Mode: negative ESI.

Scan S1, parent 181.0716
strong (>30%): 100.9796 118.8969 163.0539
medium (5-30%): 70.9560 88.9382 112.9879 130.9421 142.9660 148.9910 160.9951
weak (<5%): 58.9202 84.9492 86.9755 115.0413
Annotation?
Tentative composition C6H13O6-. Much of the strong signal is not assigned to this ion. Elutes at 88.8 min. CE 35.

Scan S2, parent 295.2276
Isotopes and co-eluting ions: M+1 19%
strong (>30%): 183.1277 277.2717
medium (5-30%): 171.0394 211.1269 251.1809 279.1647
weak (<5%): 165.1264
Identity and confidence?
Tentative composition C18H31O3-. Much of the strong signal is not assigned to this ion. Elutes at 87.0 min. CE 35.

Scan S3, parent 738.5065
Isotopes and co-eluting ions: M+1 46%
strong (>30%): 279.2696 [C19H35O-]
medium (5-30%): 476.4382
What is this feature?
Tentative composition C41H73NO8P-. Estimated probability 0.64. Elutes at 87.0 min. CE 35.

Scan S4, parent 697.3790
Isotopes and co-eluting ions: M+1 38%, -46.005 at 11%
strong (>30%): 651.3415 [C34H51O12- (loss of C2H6O)]
weak (<5%): 249.3000 401.2717 419.2264 603.3795 653.2253
What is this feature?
Tentative composition C36H57O13-. Estimated probability 0.58. Elutes at 89.1 min. CE 35.

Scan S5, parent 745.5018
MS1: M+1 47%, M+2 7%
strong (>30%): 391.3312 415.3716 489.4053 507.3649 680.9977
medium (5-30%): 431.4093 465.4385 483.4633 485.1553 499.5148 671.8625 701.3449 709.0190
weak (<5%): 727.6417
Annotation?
Tentative composition C40H74O10P-. A better scan would help confirm this. Elutes at 89.2 min. CE 35.

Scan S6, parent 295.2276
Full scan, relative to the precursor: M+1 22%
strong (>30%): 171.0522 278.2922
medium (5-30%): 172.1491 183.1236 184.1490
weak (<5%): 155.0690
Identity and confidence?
Tentative composition C18H31O3-. Much of the strong signal is not assigned to this ion. Elutes at 87.9 min. CE 35.

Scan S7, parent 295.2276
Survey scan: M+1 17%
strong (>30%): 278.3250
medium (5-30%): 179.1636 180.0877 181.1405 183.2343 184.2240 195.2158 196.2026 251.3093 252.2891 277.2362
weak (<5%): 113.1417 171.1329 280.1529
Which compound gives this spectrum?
Tentative composition C18H31O3-. Much of the strong signal is not assigned to this ion. Elutes at 87.3 min. CE 35.

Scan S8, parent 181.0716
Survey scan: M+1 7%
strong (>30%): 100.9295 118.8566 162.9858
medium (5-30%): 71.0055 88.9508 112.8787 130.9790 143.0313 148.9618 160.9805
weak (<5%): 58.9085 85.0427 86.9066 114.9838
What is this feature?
Tentative composition C6H13O6-. Much of the strong signal is not assigned to this ion. Elutes at 87.3 min. CE 35.

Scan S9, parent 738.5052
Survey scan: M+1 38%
strong (>30%): 279.2090 [C14H32O3P-] 280.3503
medium (5-30%): 476.5287 477.3768 693.3342
weak (<5%): 415.7017 458.3941 459.4603 461.4388 681.9622
Best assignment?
C41H73NO8P-; most likely C41H74NO8P as [M-H]-. No structure assigned. A better scan would help confirm this. Estimated probability 0.92. Elutes at 87.0 min. CE 35.

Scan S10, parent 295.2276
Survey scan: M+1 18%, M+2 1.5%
strong (>30%): 278.2244 [C18H30O2-•]
medium (5-30%): 171.1540 172.0769 179.1502 180.0716 183.0872 184.1205 195.1421 196.1308 251.3097 277.1733
weak (<5%): 113.1003 181.0895 268.3109
Identity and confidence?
Tentative composition C18H31O3-. Estimated probability 0.89. Elutes at 87.4 min. CE 35.

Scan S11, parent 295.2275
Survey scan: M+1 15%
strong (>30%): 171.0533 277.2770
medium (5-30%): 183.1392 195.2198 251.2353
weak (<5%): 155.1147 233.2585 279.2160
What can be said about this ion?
Tentative composition C18H31O3-. A better scan would help confirm this. Much of the strong signal is not assigned to this ion. Elutes at 88.1 min. CE 35.

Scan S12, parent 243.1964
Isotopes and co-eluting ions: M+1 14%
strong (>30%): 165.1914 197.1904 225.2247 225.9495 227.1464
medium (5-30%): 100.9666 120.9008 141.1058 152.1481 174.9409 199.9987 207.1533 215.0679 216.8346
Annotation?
Ion formula C14H27O3-; adduct and structure open. Much of the strong signal is not assigned to this ion. Elutes at 88.1 min. CE 35.

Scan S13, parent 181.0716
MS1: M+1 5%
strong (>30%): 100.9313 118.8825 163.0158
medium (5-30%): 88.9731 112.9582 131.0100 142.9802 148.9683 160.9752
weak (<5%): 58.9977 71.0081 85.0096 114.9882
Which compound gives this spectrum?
Tentative composition C6H13O6-. Much of the strong signal is not assigned to this ion. Elutes at 89.3 min. CE 35.

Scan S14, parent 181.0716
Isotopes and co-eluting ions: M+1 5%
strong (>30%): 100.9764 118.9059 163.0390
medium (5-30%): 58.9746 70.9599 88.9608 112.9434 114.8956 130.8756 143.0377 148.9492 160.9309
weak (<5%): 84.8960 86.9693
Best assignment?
Tentative composition C6H13O6-. Much of the strong signal is not assigned to this ion. Elutes at 87.8 min. CE 35.

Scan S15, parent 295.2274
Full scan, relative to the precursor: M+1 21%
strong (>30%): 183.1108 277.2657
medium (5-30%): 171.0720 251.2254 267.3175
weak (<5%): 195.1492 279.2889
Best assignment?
Tentative composition C18H31O3-. Much of the strong signal is not assigned to this ion. Elutes at 87.1 min. CE 35.

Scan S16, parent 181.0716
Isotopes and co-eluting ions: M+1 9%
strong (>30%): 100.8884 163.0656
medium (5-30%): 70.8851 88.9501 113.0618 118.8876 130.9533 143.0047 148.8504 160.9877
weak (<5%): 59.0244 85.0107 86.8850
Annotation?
Tentative composition C6H13O6-. Much of the strong signal is not assigned to this ion. Elutes at 88.2 min. CE 35.

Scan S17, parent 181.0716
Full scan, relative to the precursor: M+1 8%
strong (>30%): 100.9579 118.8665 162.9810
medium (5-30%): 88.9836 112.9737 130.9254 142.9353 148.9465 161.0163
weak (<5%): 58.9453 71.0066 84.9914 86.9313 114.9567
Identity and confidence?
Tentative composition C6H13O6-. A better scan would help confirm this. Much of the strong signal is not assigned to this ion. Elutes at 88.3 min. CE 35.

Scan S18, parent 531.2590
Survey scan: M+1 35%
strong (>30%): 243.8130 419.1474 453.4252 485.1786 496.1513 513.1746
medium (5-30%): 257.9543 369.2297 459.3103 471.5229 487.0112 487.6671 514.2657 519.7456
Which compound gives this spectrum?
Tentative composition C29H39O9-. A better scan would help confirm this. Much of the strong signal is not assigned to this ion. Elutes at 87.3 min. CE 35.

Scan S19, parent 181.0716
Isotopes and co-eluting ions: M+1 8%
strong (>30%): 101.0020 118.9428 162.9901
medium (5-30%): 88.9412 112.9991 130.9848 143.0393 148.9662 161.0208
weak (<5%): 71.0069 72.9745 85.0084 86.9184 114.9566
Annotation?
Tentative composition C6H13O6-. A better scan would help confirm this. Much of the strong signal is not assigned to this ion. Elutes at 87.2 min. CE 35.

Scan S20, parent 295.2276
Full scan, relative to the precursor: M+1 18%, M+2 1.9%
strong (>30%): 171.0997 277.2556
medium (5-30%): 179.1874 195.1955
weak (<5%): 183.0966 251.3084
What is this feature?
Ion formula C18H31O3-; adduct and structure open. Much of the strong signal is not assigned to this ion. Elutes at 87.6 min. CE 35.

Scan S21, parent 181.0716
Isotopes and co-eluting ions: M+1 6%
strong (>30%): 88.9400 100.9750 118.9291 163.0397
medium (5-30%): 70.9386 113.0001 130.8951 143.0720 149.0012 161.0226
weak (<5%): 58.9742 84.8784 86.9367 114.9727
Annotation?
Tentative composition C6H13O6-. Much of the strong signal is not assigned to this ion. Elutes at 87.6 min. CE 35.

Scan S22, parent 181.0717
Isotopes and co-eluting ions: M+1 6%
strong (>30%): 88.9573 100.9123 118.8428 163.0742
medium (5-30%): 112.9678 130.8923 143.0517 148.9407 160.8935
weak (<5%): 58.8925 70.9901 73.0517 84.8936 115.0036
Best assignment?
Tentative composition C6H13O6-. Much of the strong signal is not assigned to this ion. Elutes at 88.7 min. CE 35.

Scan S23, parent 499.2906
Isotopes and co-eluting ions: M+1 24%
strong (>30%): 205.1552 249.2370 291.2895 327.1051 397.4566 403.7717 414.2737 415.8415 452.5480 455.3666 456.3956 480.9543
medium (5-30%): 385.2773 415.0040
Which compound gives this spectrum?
Tentative composition C26H43O9-. Much of the strong signal is not assigned to this ion. Elutes at 88.9 min. CE 35.

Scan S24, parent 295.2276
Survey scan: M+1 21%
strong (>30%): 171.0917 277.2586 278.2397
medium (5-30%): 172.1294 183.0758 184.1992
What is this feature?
Tentative composition C18H31O3-. Much of the strong signal is not assigned to this ion. Elutes at 87.8 min. CE 35.

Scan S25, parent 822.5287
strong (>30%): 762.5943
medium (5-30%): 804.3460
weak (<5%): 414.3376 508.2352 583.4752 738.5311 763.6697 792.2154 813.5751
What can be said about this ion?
Tentative composition C45H77NO10P-. Much of the strong signal is not assigned to this ion. Elutes at 88.1 min. CE 35.

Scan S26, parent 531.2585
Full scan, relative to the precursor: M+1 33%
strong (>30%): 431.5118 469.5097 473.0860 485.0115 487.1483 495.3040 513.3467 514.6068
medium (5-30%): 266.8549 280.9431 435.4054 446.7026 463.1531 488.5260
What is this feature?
Tentative composition C29H39O9-. A better scan would help confirm this. Much of the strong signal is not assigned to this ion. Elutes at 87.2 min. CE 35.

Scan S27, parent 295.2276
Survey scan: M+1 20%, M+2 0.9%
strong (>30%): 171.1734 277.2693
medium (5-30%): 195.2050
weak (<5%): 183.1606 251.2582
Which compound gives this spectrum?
Tentative composition C18H31O3-. A better scan would help confirm this. Much of the strong signal is not assigned to this ion. Elutes at 87.6 min. CE 35.

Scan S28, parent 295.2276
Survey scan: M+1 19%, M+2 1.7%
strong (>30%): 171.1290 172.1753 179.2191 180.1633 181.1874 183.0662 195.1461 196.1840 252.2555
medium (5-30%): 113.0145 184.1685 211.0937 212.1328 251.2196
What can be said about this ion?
Tentative composition C18H31O3-. Much of the strong signal is not assigned to this ion. Elutes at 87.4 min. CE 35.

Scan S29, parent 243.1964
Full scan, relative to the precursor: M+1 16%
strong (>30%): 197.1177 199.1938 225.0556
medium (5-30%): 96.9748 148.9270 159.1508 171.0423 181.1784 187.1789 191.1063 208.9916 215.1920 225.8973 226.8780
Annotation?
Tentative composition C14H27O3-. Much of the strong signal is not assigned to this ion. Elutes at 88.0 min. CE 35.

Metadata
Listed for the study as a whole: Petroselinum crispum, blank sample
Mass spectrometer: LTQ-FT (Thermo Fisher Scientific)
Sample: treatment: cultivation shelf grown; organism: Petroselinum crispum; tissue: shoot; cultivar: Paramount
Project: LC-MS analysis of parsley
